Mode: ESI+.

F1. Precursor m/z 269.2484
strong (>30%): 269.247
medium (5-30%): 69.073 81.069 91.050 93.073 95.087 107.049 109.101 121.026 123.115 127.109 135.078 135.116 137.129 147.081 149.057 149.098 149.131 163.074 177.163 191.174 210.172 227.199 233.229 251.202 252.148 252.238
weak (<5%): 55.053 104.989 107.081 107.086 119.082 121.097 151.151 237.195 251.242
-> Composition C17H33O2+; not identified further. Retention time: 62 s.

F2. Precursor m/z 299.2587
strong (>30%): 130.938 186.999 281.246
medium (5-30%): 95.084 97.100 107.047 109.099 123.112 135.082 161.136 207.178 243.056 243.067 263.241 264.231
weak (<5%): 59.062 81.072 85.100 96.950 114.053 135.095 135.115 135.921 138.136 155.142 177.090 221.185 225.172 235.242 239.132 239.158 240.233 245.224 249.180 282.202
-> Composition C18H35O3+; not identified further. This scan alone may not settle the call. Retention time: 63 s.

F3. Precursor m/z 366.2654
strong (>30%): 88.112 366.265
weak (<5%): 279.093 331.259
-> Ion formula probably C21H36NO4+. Estimated probability 0.85. Retention time: 64 s.
Annotated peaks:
- 88.112 C5H14N+
- 366.265 C21H36NO4+ precursor

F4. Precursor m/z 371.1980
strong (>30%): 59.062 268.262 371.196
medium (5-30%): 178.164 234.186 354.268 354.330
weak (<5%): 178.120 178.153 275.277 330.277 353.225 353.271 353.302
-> Composition C21H27N2O4+; not identified further. Another ion of the same compound would help confirm this. Retention time: 64 s.

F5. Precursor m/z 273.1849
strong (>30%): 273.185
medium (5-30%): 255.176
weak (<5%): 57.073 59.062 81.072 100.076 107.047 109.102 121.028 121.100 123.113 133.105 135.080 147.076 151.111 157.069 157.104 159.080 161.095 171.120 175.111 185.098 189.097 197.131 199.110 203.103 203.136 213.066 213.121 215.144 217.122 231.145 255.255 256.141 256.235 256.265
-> Composition C18H25O2+; not identified further. Retention time: 65 s.

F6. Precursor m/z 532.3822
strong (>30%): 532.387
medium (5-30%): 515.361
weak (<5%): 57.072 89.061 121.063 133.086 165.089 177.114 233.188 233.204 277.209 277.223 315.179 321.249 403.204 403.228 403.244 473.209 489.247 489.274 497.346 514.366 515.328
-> Tentatively CC(C)(C)CC(C)(C)c1ccc(OCCOCCOCCOCCOCCOCCOCCO)cc1 (C28H50O8, [M+NH4]+). This scan alone may not settle the call. Estimated probability 0.51. Retention time: 66 s.
Annotated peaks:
- 233.188 C16H25O+
- 497.346 C28H49O7+
- 515.361 C28H51O8+
- 532.387 C28H54NO8+ precursor
Candidates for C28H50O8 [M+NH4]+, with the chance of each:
- 0.51 CC(C)(C)CC(C)(C)c1ccc(OCCOCCOCCOCCOCCOCCOCCO)cc1
- 0.03 CCCCCC(C)(C)c1ccc(OCCOCCOCCOCCOCCOCCOCCO)cc1
- 0.03 CCCCCCCCc1ccc(OCCOCCOCCOCCOCCOCCOCCO)cc1
- 0.43 not listed

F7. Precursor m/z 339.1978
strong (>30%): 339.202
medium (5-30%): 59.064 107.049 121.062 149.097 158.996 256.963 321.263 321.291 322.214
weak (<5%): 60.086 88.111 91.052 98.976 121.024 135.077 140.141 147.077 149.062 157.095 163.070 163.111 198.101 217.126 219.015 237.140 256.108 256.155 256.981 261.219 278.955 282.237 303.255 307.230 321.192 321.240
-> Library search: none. No confident formula. Fragments with one fitting formula: 149.097 C10H13O+, 88.111 C5H14N+. Retention time: 67 s.

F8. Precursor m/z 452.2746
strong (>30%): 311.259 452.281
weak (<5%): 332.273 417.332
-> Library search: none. No confident formula. Retention time: 68 s.

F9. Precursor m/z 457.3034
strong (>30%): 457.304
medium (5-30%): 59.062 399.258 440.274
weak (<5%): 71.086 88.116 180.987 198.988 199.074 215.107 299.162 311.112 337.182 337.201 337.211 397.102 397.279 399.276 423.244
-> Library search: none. No confident formula. Losses from the precursor: NH3 to 440.274, C2H4O2 to 397.279. Fragments with one fitting formula: 71.086 C5H11+. Retention time: 68 s.

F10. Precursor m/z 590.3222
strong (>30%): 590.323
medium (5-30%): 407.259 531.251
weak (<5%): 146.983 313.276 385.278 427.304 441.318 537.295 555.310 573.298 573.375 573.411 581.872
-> Tentatively the lipid LPC 22:6 (C30H50NO7P, [M+Na]+). Estimated probability 0.62. Retention time: 69 s.
Annotated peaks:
- 146.983 C4H4O4P+
- 407.259 C27H35O3+
- 531.251 C27H41NaO7P+
- 590.323 C30H50NNaO7P+ precursor

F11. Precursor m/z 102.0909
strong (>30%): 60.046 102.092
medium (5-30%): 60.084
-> Ion formula probably C5H12NO+. Retention time: 70 s.

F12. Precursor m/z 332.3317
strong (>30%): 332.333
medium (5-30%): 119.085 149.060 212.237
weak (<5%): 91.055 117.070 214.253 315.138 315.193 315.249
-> Likely dodecyl-[(4-ethylphenyl)methyl]-dimethylazanium, CCCCCCCCCCCC[N+](C)(C)Cc1ccc(CC)cc1 or a close isomer (C23H42N, [M]+). Estimated probability 0.70. Retention time: 70 s.
Annotated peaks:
- 91.055 C7H7+
- 117.070 C9H9+
- 119.085 C9H11+
- 212.237 C14H30N+
- 214.253 C14H32N+
- 332.333 C23H42N+ precursor
Candidates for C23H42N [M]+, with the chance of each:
- 0.70 dodecyl-[(4-ethylphenyl)methyl]-dimethylazanium, CCCCCCCCCCCC[N+](C)(C)Cc1ccc(CC)cc1
- 0.30 not listed

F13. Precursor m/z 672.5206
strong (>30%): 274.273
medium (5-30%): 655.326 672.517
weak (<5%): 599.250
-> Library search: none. Tentative formulas, best first: C41H70NO6+, score 0.15. Retention time: 72 s.

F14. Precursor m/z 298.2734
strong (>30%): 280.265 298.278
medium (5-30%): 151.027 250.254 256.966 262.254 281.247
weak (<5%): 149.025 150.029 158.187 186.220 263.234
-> Likely formula C18H35NO2 ([M+H]+, ion C18H36NO2+). Estimated probability 0.94. Retention time: 75 s.
Annotated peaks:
- 186.220 C12H28N+
- 250.254 C17H32N+
- 262.254 C18H32N+
- 280.265 C18H34NO+
- 281.247 C18H33O2+

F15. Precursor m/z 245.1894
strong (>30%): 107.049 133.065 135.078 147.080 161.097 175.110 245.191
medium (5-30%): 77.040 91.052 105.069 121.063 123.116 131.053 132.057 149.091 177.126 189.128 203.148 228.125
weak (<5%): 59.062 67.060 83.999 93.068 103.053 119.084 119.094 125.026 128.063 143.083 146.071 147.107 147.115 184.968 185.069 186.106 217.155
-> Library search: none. No confident formula. Losses from the precursor: C5H8 to 177.126. Fragments with one fitting formula: 123.116 C9H15+, 105.069 C8H9+. Retention time: 78 s.

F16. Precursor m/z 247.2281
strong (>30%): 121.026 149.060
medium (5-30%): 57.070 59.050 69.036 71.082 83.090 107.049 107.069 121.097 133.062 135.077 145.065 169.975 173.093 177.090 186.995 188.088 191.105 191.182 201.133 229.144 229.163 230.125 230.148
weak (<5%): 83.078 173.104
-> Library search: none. No confident formula. Fragments with one fitting formula: 59.050 C3H7O+, 57.070 C4H9+. Retention time: 78 s.

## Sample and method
Source: Mus musculus
Sample: material: dorsal root ganglia; strain: C57BL/6; treatment: high-fat diet plus streptozotocin; time: 24 weeks of age
Study: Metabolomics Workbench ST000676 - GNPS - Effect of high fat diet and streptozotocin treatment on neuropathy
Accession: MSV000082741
